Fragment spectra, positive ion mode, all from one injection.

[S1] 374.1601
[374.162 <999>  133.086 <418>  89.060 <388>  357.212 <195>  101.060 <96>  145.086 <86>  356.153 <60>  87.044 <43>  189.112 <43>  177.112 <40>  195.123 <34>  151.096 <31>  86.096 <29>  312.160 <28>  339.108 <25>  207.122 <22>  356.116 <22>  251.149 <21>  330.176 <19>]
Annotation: Tentative composition C20H24NO6+. (p = 0.65). tR 3.1 min.
Assigned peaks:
- m/z 374.162 C20H24NO6+ precursor
- m/z 312.160 C19H22NO3+ (loss of CH2O3)
- m/z 189.112 C9H17O4+
- m/z 177.112 C8H17O4+
- m/z 151.096 C6H15O4+
- m/z 145.086 C7H13O3+
- m/z 133.086 C6H13O3+
- m/z 101.060 C5H9O2+
- m/z 89.060 C4H9O2+
- m/z 87.044 C4H7O2+
- m/z 86.096 C5H12N+

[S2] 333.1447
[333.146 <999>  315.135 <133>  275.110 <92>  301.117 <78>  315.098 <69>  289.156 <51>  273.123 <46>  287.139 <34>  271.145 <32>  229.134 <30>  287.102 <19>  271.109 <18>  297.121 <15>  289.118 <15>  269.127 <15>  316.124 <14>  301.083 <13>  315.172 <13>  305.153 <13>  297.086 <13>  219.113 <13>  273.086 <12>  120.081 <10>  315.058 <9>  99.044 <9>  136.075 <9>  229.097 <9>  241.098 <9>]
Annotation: Ion C17H21N2O5+, likely [M+H]+ of C17H20N2O5; structure open. This scan alone may not settle the call. (p = 0.83). tR 3.1 min.
Assigned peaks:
- m/z 333.146 C17H21N2O5+ precursor
- m/z 315.135 C17H19N2O4+ (loss of H2O)
- m/z 301.117 C16H17N2O4+ (loss of CH4O)
- m/z 289.118 C15H17N2O4+ (loss of C2H4O)
- m/z 287.139 C16H19N2O3+ (loss of CH2O2)
- m/z 287.102 C15H15N2O4+ (loss of C2H6O)
- m/z 273.123 C15H17N2O3+ (loss of C2H4O2)
- m/z 273.086 C14H13N2O4+ (loss of C3H8O)
- m/z 271.145 C16H19N2O2+ (loss of CH2O3)
- m/z 229.134 C14H17N2O+
- m/z 229.097 C13H13N2O2+
- m/z 219.113 C12H15N2O2+
- m/z 136.075 C8H10NO+
- m/z 120.081 C8H10N+
- m/z 99.044 C5H7O2+

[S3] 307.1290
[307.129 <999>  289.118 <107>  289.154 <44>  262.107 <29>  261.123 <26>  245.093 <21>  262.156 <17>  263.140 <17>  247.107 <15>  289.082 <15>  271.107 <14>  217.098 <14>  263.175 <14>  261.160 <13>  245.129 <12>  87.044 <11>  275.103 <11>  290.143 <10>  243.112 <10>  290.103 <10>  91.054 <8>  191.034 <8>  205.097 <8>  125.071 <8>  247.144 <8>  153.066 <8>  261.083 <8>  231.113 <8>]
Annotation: Ion C15H19N2O5+, likely [M+H]+ of C15H18N2O5; structure open. (p = 0.71). tR 3.1 min.
Assigned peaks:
- m/z 307.129 C15H19N2O5+ precursor
- m/z 290.103 C15H16NO5+ (loss of NH3)
- m/z 289.118 C15H17N2O4+ (loss of H2O)
- m/z 275.103 C14H15N2O4+ (loss of CH4O)
- m/z 271.107 C15H15N2O3+ (loss of 2 H2O)
- m/z 263.140 C14H19N2O3+ (loss of CO2)
- m/z 262.107 C14H16NO4+ (loss of CH3NO)
- m/z 261.123 C14H17N2O3+ (loss of CH2O2)
- m/z 247.107 C13H15N2O3+ (loss of C2H4O2)
- m/z 245.129 C14H17N2O2+ (loss of CH2O3)
- m/z 243.112 C14H15N2O2+ (loss of CH2O2 + H2O)
- m/z 231.113 C13H15N2O2+ (loss of C2H4O3)
- m/z 205.097 C11H13N2O2+
- m/z 191.034 C10H7O4+
- m/z 153.066 C7H9N2O2+
- m/z 125.071 C6H9N2O+
- m/z 91.054 C7H7+
- m/z 87.044 C4H7O2+

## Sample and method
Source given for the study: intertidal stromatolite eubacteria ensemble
Mass spectrometer: Q Exactive
Preparation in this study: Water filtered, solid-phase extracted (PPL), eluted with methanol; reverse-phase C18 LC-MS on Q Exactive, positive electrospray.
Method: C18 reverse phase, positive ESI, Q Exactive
Material: pool water (dissolved organic matter)
Setting: stromatolite barrage pool
Site: S2
Project: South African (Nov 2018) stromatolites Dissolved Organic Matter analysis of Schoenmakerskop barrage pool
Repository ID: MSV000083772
